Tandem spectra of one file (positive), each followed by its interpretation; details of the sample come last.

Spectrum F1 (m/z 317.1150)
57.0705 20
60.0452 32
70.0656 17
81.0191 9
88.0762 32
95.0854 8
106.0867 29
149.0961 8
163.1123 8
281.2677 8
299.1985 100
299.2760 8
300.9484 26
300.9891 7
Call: Small ions: 163.1123 C11H15O+, 106.0867 C4H12NO2+, 95.0854 C7H11+, 88.0762 C4H10NO+, 70.0656 C4H8N+, 60.0452 C2H6NO+, 57.0705 C4H9+. Often a marker: 70.0656 (proline immonium); isomers are possible. The spectrum may be mixed. Retention time: 448 s. Energy setting: 40.

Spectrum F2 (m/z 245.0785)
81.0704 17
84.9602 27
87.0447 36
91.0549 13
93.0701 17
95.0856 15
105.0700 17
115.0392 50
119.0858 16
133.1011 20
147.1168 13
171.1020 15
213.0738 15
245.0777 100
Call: Small ions: 133.1011 C10H13+, 119.0858 C9H11+, 115.0392 C5H7O3+, 105.0700 C8H9+, 95.0856 C7H11+, 93.0701 C7H9+, 91.0549 C7H7+, 87.0447 C4H7O2+, 81.0704 C6H9+. Often a marker: 91.0549 (benzyl or tropylium); isomers are possible. The spectrum may be mixed. Retention time: 448 s. Energy setting: 40.

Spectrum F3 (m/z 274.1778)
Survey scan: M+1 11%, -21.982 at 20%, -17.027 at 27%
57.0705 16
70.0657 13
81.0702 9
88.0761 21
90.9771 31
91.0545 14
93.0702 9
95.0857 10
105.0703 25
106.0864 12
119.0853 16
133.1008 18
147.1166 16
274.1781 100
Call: Tentative composition C15H25NNaO2+. Retention time: 447 s. Energy setting: 40.
Peak formulas, by exact mass: 274.1781 C15H25NNaO2+ precursor | 147.1166 C11H15+ | 133.1008 C10H13+ | 119.0853 C9H11+ | 106.0864 C4H12NO2+ | 105.0703 C8H9+ | 95.0857 C7H11+ | 93.0702 C7H9+ | 91.0545 C7H7+ | 88.0761 C4H10NO+ | 81.0702 C6H9+ | 70.0657 C4H8N+ | 57.0705 C4H9+

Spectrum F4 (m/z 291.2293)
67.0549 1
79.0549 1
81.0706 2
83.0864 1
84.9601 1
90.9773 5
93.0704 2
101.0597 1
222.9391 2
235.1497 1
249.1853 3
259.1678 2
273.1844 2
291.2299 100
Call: Small ions: 83.0864 C6H11+, 81.0706 C6H9+, 79.0549 C6H7+, 67.0549 C5H7+. The spectrum may be mixed. Retention time: 448 s. Energy setting: 40.

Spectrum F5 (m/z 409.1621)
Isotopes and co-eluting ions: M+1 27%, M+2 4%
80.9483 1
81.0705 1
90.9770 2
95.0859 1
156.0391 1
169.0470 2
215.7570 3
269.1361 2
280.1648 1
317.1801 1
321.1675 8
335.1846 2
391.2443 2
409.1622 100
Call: Tentative composition C22H26NaO6+. A better scan would help confirm this. Retention time: 448 s. Energy setting: 40.

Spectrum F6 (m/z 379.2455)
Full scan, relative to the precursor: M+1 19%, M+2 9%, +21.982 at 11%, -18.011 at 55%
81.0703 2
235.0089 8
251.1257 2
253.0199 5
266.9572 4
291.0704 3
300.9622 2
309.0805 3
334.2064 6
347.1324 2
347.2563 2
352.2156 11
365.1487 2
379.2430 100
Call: Small ions: 81.0703 C6H9+. Retention time: 448 s. Energy setting: 40.

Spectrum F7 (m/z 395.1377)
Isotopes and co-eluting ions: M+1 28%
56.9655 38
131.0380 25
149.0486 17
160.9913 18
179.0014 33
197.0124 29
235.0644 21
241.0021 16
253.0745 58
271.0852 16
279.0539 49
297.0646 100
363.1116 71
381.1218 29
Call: Likely calcium adduct ion: CaC18H27O7+. Retention time: 448 s. Energy setting: 40.

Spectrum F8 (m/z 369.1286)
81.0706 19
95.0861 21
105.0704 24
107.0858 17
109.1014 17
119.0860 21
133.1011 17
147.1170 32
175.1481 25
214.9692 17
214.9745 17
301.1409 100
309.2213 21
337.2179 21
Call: Tentative composition C16H21N2O8+. This spectrum alone may not be enough to confirm it. The spectrum may be mixed. Retention time: 449 s. Energy setting: 40.
Peak formulas, by exact mass: 175.1481 C13H19+ | 147.1170 C11H15+ | 133.1011 C10H13+ | 119.0860 C9H11+ | 109.1014 C8H13+ | 107.0858 C8H11+ | 105.0704 C8H9+ | 95.0861 C7H11+ | 81.0706 C6H9+

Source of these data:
Source: Triticum aestivum
Mass spectrometer: Thermo Q Exactive HF-X Orbitrap
Method: positive polarity, C18
Material: grain
Extract: 80% methanol
Strain: Zhoumai 22
This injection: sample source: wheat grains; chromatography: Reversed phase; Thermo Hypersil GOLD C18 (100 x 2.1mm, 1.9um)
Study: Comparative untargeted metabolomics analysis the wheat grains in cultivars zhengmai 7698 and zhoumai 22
